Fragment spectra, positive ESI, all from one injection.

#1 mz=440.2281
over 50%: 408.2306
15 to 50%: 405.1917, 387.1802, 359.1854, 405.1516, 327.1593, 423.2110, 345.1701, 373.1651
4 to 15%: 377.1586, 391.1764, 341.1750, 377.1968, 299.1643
C22H34NO8+; most likely C22H30O8 as [M+NH4]+. No structure assigned. Estimated probability 0.95. Observed at 6.8 min.
Assigned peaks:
299.1643 C19H23O3+ loss of C3H11NO5
327.1593 C20H23O4+ loss of C2H11NO4
341.1750 C21H25O4+ loss of CH9NO4
345.1701 C20H25O5+ loss of C2H9NO3
359.1854 C21H27O5+ loss of CH7NO3
373.1651 C21H25O6+ loss of CH9NO2
377.1968 C21H29O6+ loss of CH5NO2
387.1802 C22H27O6+ loss of 2 H2O + NH3
391.1764 C21H27O7+ loss of CH7NO
405.1917 C22H29O7+ loss of H2O + NH3

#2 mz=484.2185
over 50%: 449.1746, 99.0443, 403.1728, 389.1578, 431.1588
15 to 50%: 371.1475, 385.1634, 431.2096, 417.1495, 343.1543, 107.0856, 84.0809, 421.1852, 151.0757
The ion is C23H34NO10+. Estimated probability 1.00. Observed at 6.4 min.
Assigned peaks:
99.0443 C5H7O2+
107.0856 C8H11+
151.0757 C9H11O2+
343.1543 C20H23O5+ loss of C3H11NO5
421.1852 C22H29O8+ loss of CH5NO2

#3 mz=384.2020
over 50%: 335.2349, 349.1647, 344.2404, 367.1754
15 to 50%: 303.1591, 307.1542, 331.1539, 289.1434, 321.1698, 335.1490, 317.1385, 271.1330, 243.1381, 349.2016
C19H30NO7+; most likely C19H26O7 as [M+NH4]+. No structure assigned. Estimated probability 0.89. Observed at 6.9 min.
Assigned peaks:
243.1381 C16H19O2+ loss of C3H11NO5
271.1330 C17H19O3+ loss of C2H11NO4
289.1434 C17H21O4+ loss of C2H9NO3
303.1591 C18H23O4+ loss of CH7NO3
307.1542 C17H23O5+ loss of C2H7NO2
317.1385 C18H21O5+ loss of CH9NO2
321.1698 C18H25O5+ loss of CH5NO2
331.1539 C19H23O5+ loss of 2 H2O + NH3
335.1490 C18H23O6+ loss of CH7NO
349.1647 C19H25O6+ loss of H2O + NH3
367.1754 C19H27O7+ loss of NH3

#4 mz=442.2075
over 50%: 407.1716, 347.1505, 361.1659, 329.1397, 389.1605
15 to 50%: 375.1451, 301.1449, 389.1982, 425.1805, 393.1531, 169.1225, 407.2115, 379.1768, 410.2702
C21H32NO9+; most likely C21H28O9 as [M+NH4]+. No structure assigned. Observed at 6.5 min.

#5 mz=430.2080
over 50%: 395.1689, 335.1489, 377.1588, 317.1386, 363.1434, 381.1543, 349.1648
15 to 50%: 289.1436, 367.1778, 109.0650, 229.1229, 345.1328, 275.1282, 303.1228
C20H32NO9+; most likely C20H28O9 as [M+NH4]+. No structure assigned. Estimated probability 0.96. Observed at 6.6 min.
Assigned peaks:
109.0650 C7H9O+
229.1229 C15H17O2+
289.1436 C17H21O4+ loss of C3H11NO5
303.1228 C17H19O5+ loss of C3H13NO4
317.1386 C18H21O5+ loss of C2H11NO4
335.1489 C18H23O6+ loss of C2H9NO3
345.1328 C19H21O6+ loss of CH11NO3
349.1648 C19H25O6+ loss of CH7NO3
363.1434 C19H23O7+ loss of CH9NO2
377.1588 C20H25O7+ loss of 2 H2O + NH3
381.1543 C19H25O8+ loss of CH7NO

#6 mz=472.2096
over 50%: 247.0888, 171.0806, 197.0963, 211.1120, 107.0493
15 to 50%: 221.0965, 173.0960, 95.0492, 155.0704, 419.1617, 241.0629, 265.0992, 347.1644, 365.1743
Ion formula probably C23H35ClNO7+. Estimated probability 0.65. Observed at 7.5 min.
Assigned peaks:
95.0492 C6H7O+
107.0493 C7H7O+
155.0704 C8H11O3+
171.0806 C12H11O+
173.0960 C12H13O+
197.0963 C14H13O+
211.1120 C15H15O+
221.0965 C16H13O+
241.0629 C12H14ClO3+
247.0888 C15H16ClO+
265.0992 C15H18ClO2+
347.1644 C20H26ClNO2+•
419.1617 C23H28ClO5+ loss of 2 H2O + NH3

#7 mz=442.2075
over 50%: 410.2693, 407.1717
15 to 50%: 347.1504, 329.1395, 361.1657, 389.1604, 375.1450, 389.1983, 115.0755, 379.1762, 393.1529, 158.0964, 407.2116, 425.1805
The ion is C21H32NO9+. Estimated probability 0.99. Observed at 6.4 min.
Assigned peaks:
115.0755 C6H11O2+
158.0964 C11H12N+
329.1395 C19H21O5+ loss of C2H11NO4
361.1657 C20H25O6+ loss of CH7NO3
375.1450 C20H23O7+ loss of CH9NO2
379.1762 C20H27O7+ loss of CH5NO2
389.1604 C21H25O7+ loss of 2 H2O + NH3
425.1805 C21H29O9+ loss of NH3

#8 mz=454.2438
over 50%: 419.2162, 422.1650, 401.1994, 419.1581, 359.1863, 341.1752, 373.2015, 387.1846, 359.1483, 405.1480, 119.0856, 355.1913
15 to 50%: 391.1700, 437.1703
C23H36NO8+; most likely C23H32O8 as [M+NH4]+. No structure assigned. Estimated probability 0.97. Observed at 7.1 min.
Assigned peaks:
119.0856 C9H11+
341.1752 C21H25O4+ loss of C2H11NO4
355.1913 C22H27O4+ loss of CH9NO4
359.1483 C20H23O6+ loss of C3H13NO2
359.1863 C21H27O5+ loss of C2H9NO3
373.2015 C22H29O5+ loss of CH7NO3

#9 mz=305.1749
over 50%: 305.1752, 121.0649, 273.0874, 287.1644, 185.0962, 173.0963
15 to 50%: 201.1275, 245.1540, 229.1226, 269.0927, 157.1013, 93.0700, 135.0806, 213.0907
Precursor loses H2O to 287.1644, C2H4O2 to 245.1540. Small ions: 157.1013 C12H13+, 135.0806 C9H11O+, 121.0649 C8H9O+, 93.0700 C7H9+. Observed at 7.4 min.

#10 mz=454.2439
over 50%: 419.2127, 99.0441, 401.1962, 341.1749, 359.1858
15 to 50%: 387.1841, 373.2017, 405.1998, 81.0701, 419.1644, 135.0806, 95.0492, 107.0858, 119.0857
C23H36NO8+; most likely C23H32O8 as [M+NH4]+. No structure assigned. Estimated probability 0.94. Observed at 7.4 min.
Assigned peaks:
81.0701 C6H9+
95.0492 C6H7O+
99.0441 C5H7O2+
107.0858 C8H11+
119.0857 C9H11+
135.0806 C9H11O+
341.1749 C21H25O4+ loss of C2H11NO4
359.1858 C21H27O5+ loss of C2H9NO3
373.2017 C22H29O5+ loss of CH7NO3
401.1962 C23H29O6+ loss of 2 H2O + NH3

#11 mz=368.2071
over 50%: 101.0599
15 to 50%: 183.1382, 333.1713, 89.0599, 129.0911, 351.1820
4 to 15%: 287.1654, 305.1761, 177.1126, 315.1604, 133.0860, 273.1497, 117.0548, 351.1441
C19H30NO6+; most likely C19H26O6 as [M+NH4]+. No structure assigned. Estimated probability 0.89. Observed at 7.1 min.
Assigned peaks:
89.0599 C4H9O2+
101.0599 C5H9O2+
117.0548 C5H9O3+
129.0911 C7H13O2+
177.1126 C8H17O4+ loss of C11H13NO2
183.1382 C11H19O2+ loss of C8H11NO4
273.1497 C17H21O3+ loss of C2H9NO3
287.1654 C18H23O3+ loss of CH7NO3

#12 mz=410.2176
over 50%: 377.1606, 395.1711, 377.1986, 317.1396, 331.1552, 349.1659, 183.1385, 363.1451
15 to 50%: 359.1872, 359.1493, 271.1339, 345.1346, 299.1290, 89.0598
C21H32NO7+; most likely C21H28O7 as [M+NH4]+. No structure assigned. A better scan would help confirm this. Estimated probability 0.90. Observed at 6.8 min.
Assigned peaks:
89.0598 C4H9O2+
183.1385 C11H19O2+
299.1290 C18H19O4+ loss of C3H13NO3
317.1396 C18H21O5+ loss of C3H11NO2
331.1552 C19H23O5+ loss of C2H9NO2
349.1659 C19H25O6+ loss of C2H7NO

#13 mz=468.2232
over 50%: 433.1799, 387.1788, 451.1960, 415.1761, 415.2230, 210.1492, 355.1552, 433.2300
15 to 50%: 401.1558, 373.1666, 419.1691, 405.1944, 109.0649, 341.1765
The ion is C23H34NO9+. Estimated probability 1.00. Observed at 6.9 min.
Assigned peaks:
109.0649 C7H9O+
210.1492 C12H20NO2+
355.1552 C21H23O5+ loss of C2H11NO4
415.1761 C23H27O7+ loss of 2 H2O + NH3
451.1960 C23H31O9+ loss of NH3

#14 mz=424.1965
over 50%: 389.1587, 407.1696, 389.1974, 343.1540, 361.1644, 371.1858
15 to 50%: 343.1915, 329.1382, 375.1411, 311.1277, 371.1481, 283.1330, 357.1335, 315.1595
C21H30NO8+; most likely C21H26O8 as [M+NH4]+. No structure assigned. Estimated probability 0.93. Observed at 6.7 min.
Assigned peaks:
283.1330 C18H19O3+ loss of C3H11NO5
311.1277 C19H19O4+ loss of C2H11NO4
315.1595 C19H23O4+ loss of C2H7NO4
329.1382 C19H21O5+ loss of C2H9NO3
343.1540 C20H23O5+ loss of CH7NO3
357.1335 C20H21O6+ loss of CH9NO2
361.1644 C20H25O6+ loss of CH5NO2
407.1696 C21H27O8+ loss of NH3

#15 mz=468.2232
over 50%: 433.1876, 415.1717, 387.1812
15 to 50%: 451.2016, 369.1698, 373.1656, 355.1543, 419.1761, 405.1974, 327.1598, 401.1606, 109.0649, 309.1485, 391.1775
C23H34NO9+; most likely C23H30O9 as [M+NH4]+. No structure assigned. Estimated probability 0.95. Observed at 6.3 min.
Assigned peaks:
109.0649 C7H9O+
309.1485 C20H21O3+ loss of C3H13NO6
327.1598 C20H23O4+ loss of C3H11NO5
355.1543 C21H23O5+ loss of C2H11NO4
369.1698 C22H25O5+ loss of CH9NO4
373.1656 C21H25O6+ loss of C2H9NO3
387.1812 C22H27O6+ loss of CH7NO3
401.1606 C22H25O7+ loss of CH9NO2

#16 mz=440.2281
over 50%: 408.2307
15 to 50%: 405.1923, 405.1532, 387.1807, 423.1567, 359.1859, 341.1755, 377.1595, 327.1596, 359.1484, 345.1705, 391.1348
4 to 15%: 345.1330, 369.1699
C22H34NO8+; most likely C22H30O8 as [M+NH4]+. No structure assigned. Estimated probability 0.94. Observed at 6.3 min.
Assigned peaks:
327.1596 C20H23O4+ loss of C2H11NO4
341.1755 C21H25O4+ loss of CH9NO4
345.1330 C19H21O6+ loss of C3H13NO2
345.1705 C20H25O5+ loss of C2H9NO3
359.1484 C20H23O6+ loss of C2H11NO2
359.1859 C21H27O5+ loss of CH7NO3
369.1699 C22H25O5+ loss of H9NO3
377.1595 C20H25O7+ loss of C2H9NO
387.1807 C22H27O6+ loss of 2 H2O + NH3
405.1923 C22H29O7+ loss of H2O + NH3

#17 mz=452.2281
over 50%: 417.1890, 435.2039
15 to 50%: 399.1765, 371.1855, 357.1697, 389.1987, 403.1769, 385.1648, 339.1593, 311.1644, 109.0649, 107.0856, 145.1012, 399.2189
C23H34NO8+; most likely C23H30O8 as [M+NH4]+. No structure assigned. Estimated probability 0.94. Observed at 7.3 min.
Assigned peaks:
107.0856 C8H11+
109.0649 C7H9O+
311.1644 C20H23O3+ loss of C3H11NO5
339.1593 C21H23O4+ loss of C2H11NO4
357.1697 C21H25O5+ loss of C2H9NO3
371.1855 C22H27O5+ loss of CH7NO3
385.1648 C22H25O6+ loss of CH9NO2

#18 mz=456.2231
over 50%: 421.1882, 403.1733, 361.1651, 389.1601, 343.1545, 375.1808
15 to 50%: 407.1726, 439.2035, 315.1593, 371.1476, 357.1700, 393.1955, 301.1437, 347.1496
C22H34NO9+; most likely C22H30O9 as [M+NH4]+. No structure assigned. A better scan would help confirm this. Estimated probability 0.89. Observed at 6.6 min.
Assigned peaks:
315.1593 C19H23O4+ loss of C3H11NO5
343.1545 C20H23O5+ loss of C2H11NO4
347.1496 C19H23O6+ loss of C3H11NO3
357.1700 C21H25O5+ loss of CH9NO4
361.1651 C20H25O6+ loss of C2H9NO3
375.1808 C21H27O6+ loss of CH7NO3
389.1601 C21H25O7+ loss of CH9NO2

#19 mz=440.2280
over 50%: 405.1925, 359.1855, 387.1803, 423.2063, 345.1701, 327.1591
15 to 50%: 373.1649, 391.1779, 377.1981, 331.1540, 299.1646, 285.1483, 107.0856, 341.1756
C22H34NO8+; most likely C22H30O8 as [M+NH4]+. No structure assigned. Estimated probability 0.97. Observed at 7.3 min.
Assigned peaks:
107.0856 C8H11+
299.1646 C19H23O3+ loss of C3H11NO5
327.1591 C20H23O4+ loss of C2H11NO4
331.1540 C19H23O5+ loss of C3H11NO3
341.1756 C21H25O4+ loss of CH9NO4
345.1701 C20H25O5+ loss of C2H9NO3
359.1855 C21H27O5+ loss of CH7NO3
373.1649 C21H25O6+ loss of CH9NO2
387.1803 C22H27O6+ loss of 2 H2O + NH3

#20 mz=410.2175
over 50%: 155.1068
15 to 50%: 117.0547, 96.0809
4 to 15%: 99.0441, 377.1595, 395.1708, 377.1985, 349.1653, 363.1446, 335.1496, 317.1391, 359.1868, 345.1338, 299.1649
Ion formula probably C21H32NO7+. Estimated probability 0.72. Observed at 7.1 min.
Assigned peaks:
99.0441 C5H7O2+
117.0547 C5H9O3+
155.1068 C9H15O2+
299.1649 C19H23O3+ loss of C2H9NO4
317.1391 C18H21O5+ loss of C3H11NO2
335.1496 C18H23O6+ loss of C3H9NO
349.1653 C19H25O6+ loss of C2H7NO

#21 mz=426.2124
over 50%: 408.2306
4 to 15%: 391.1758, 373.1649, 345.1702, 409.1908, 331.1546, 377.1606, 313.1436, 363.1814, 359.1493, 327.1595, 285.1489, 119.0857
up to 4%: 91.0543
C21H32NO8+; most likely C21H28O8 as [M+NH4]+. No structure assigned. Some main peaks are unassigned, so the spectrum may be mixed. Observed at 6.3 min.

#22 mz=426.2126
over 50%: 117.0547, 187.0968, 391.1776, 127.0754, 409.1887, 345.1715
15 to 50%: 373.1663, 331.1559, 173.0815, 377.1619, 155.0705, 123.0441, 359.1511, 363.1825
C21H32NO8+; most likely C21H28O8 as [M+NH4]+. No structure assigned. Observed at 6.6 min.

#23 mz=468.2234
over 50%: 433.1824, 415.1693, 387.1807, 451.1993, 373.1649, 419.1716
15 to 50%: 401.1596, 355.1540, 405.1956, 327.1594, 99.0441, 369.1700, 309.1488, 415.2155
C23H34NO9+; most likely C23H30O9 as [M+NH4]+. No structure assigned. Estimated probability 0.96. Observed at 6.6 min.
Assigned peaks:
99.0441 C5H7O2+
309.1488 C20H21O3+ loss of C3H13NO6
327.1594 C20H23O4+ loss of C3H11NO5
355.1540 C21H23O5+ loss of C2H11NO4
369.1700 C22H25O5+ loss of CH9NO4
373.1649 C21H25O6+ loss of C2H9NO3
387.1807 C22H27O6+ loss of CH7NO3
401.1596 C22H25O7+ loss of CH9NO2
419.1716 C22H27O8+ loss of CH7NO

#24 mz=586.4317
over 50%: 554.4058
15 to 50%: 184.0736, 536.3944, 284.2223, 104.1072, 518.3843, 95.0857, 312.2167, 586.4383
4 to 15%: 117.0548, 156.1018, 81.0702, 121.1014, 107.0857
Precursor loses CH4O to 554.4058. Small ions: 156.1018 C8H14NO2+, 121.1014 C9H13+, 117.0548 C5H9O3+, 107.0857 C8H11+, 104.1072 C5H14NO+, 95.0857 C7H11+, 81.0702 C6H9+. Possible markers: 104.1072 (choline). Observed at 7.4 min.

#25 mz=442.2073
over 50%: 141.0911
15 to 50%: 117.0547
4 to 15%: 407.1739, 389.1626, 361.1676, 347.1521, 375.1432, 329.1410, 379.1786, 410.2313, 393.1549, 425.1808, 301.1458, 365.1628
C21H32NO9+; most likely C21H28O9 as [M+NH4]+. No structure assigned. A better scan would help confirm this. Estimated probability 0.93. Observed at 6.3 min.
Assigned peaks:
117.0547 C5H9O3+
141.0911 C8H13O2+
375.1432 C20H23O7+ loss of CH9NO2
393.1549 C20H25O8+ loss of CH7NO
425.1808 C21H29O9+ loss of NH3

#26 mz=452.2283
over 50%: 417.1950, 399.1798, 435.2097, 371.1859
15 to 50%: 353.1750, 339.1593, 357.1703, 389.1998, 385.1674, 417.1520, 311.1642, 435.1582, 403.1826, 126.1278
The ion is C23H34NO8+. Estimated probability 0.99. Observed at 6.6 min.
Assigned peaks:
311.1642 C20H23O3+ loss of C3H11NO5
339.1593 C21H23O4+ loss of C2H11NO4
353.1750 C22H25O4+ loss of CH9NO4
357.1703 C21H25O5+ loss of C2H9NO3
371.1859 C22H27O5+ loss of CH7NO3
399.1798 C23H27O6+ loss of 2 H2O + NH3

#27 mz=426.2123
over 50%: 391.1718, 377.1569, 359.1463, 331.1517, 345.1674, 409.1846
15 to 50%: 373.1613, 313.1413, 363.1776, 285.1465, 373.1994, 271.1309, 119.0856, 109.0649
The ion is C21H32NO8+. A better scan would help confirm this. Observed at 7.4 min.

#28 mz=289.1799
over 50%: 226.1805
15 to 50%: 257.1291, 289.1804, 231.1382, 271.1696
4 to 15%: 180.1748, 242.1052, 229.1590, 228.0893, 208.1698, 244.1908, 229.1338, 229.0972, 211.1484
Ion formula probably C18H25O3+. Some main peaks are unassigned, so the spectrum may be mixed. Observed at 7.2 min.

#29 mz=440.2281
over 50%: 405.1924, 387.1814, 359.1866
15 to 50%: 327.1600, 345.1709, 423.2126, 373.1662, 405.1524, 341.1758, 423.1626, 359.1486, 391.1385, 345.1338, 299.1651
C22H34NO8+; most likely C22H30O8 as [M+NH4]+. No structure assigned. Estimated probability 0.97. Observed at 6.7 min.
Assigned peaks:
299.1651 C19H23O3+ loss of C3H11NO5
327.1600 C20H23O4+ loss of C2H11NO4
341.1758 C21H25O4+ loss of CH9NO4
345.1338 C19H21O6+ loss of C3H13NO2
345.1709 C20H25O5+ loss of C2H9NO3
359.1486 C20H23O6+ loss of C2H11NO2
359.1866 C21H27O5+ loss of CH7NO3
387.1814 C22H27O6+ loss of 2 H2O + NH3

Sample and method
Source given for the study: Ocean Environmental Samples
Acquired on: Q Exactive
Study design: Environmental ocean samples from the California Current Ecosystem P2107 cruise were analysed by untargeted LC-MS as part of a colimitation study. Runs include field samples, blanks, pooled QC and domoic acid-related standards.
Sample: method: Q Exactive
Project: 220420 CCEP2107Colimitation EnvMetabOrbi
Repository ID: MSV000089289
